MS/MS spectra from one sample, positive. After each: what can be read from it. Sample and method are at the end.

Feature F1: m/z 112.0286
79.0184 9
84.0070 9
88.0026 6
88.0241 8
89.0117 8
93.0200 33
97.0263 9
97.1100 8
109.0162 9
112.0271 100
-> Unknown. It comes off at 3.1 min.

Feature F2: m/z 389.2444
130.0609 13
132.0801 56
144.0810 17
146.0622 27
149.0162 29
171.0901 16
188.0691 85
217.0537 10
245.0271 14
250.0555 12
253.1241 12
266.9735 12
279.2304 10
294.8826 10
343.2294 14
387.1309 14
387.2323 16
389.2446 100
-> Ion C22H33N2O4+, likely [M+H]+ of C22H32N2O4; structure open. It comes off at 3.1 min.

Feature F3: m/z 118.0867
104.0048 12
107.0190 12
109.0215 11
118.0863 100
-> Best ion formula, uncertain: C5H12NO2+. It comes off at 3.1 min.

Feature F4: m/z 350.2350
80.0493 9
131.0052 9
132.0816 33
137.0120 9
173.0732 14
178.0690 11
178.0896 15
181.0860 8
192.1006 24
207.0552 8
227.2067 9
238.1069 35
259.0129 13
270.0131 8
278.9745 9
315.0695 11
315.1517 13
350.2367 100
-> Low-mass fragments fit 132.0816 C9H10N+, 80.0493 C5H6N+. It comes off at 3.1 min.

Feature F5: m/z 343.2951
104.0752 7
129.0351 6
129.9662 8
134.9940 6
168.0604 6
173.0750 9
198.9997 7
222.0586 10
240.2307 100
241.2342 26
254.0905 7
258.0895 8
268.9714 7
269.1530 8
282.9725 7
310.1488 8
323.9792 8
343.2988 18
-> Best ion formula, uncertain: C19H39N2O3+. Likely class: Carboxylic acids and derivatives. It comes off at 3.1 min.
Fragment ions: 343.2988 C19H39N2O3+ precursor; 240.2307 C15H30NO+

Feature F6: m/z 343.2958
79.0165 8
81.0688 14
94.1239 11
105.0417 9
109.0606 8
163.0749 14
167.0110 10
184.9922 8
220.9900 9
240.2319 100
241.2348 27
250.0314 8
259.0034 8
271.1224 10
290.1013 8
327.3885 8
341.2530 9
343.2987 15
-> Best ion formula, uncertain: C19H39N2O3+. Likely class: Carboxylic acids and derivatives. It comes off at 3.1 min.
Fragment ions: 343.2987 C19H39N2O3+ precursor; 240.2319 C15H30NO+; 163.0749 C10H11O2+; 109.0606 C2H9N2O3+; 81.0688 C6H9+

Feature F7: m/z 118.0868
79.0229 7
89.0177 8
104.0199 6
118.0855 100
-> Best ion formula, uncertain: C5H12NO2+. It comes off at 3.2 min.

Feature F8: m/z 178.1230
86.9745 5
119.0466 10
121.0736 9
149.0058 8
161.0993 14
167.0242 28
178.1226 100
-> Composition C11H16NO+; not identified further. A better scan would help confirm this. It comes off at 3.2 min.

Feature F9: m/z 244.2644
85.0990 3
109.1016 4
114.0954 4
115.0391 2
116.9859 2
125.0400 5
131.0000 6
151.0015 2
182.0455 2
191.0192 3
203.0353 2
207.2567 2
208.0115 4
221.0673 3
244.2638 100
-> Best ion formula, uncertain: C15H34NO+. A better scan would help confirm this. It comes off at 3.2 min.

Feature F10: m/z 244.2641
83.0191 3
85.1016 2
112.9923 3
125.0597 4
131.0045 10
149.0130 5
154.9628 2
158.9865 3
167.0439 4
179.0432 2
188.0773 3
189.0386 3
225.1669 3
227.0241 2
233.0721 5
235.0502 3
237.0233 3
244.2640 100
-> Best ion formula, uncertain: C15H34NO+. A better scan would help confirm this. It comes off at 3.2 min.

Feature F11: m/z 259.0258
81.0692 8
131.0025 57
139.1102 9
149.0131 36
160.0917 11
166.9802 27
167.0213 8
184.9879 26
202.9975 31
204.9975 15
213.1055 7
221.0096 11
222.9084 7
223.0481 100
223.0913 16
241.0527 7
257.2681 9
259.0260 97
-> Probably not a sample metabolite as such: iron adduct ion, FeC9H15O5+. It comes off at 3.3 min.

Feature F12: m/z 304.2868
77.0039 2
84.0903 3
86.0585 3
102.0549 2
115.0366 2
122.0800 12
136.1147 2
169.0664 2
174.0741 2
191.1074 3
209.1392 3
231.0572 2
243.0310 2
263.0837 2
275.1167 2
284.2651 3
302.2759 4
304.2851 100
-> Best ion formula, uncertain: C17H38NO3+. A better scan would help confirm this. It comes off at 3.3 min.

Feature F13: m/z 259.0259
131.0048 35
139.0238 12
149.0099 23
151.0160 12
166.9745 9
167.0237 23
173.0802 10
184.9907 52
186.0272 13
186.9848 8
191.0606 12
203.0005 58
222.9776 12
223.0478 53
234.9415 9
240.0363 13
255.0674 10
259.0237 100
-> Probably not a sample metabolite as such: iron adduct ion, FeC9H15O5+. A better scan would help confirm this. It comes off at 3.3 min.

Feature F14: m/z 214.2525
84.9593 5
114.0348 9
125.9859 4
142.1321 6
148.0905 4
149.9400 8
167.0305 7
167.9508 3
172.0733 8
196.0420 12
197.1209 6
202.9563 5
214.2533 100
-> Best ion formula, uncertain: C14H32N+. It comes off at 3.3 min.

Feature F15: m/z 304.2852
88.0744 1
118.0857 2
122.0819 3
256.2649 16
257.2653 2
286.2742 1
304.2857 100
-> Tentatively N,N-bis(2-hydroxyethyl)tridecan-1-amine oxide, CCCCCCCCCCCCC[N+]([O-])(CCO)CCO or a related isomer (C17H37NO3, [M+H]+). Likely class: Organonitrogen compounds. It comes off at 3.3 min.
Chance of each structure for C17H37NO3 [M+H]+: N,N-bis(2-hydroxyethyl)tridecan-1-amine oxide, CCCCCCCCCCCCC[N+]([O-])(CCO)CCO, p=0.43; something else, p=0.57
Fragment ions: 304.2857 C17H38NO3+ precursor; 286.2742 C17H36NO2+ (H2O lost); 256.2649 C16H34NO+ (CH4O2 lost); 122.0819 C4H12NO3+; 118.0857 C5H12NO2+

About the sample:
Species: Mus musculus
Acquired on: maXis
Health: autism spectrum disorder model
Project: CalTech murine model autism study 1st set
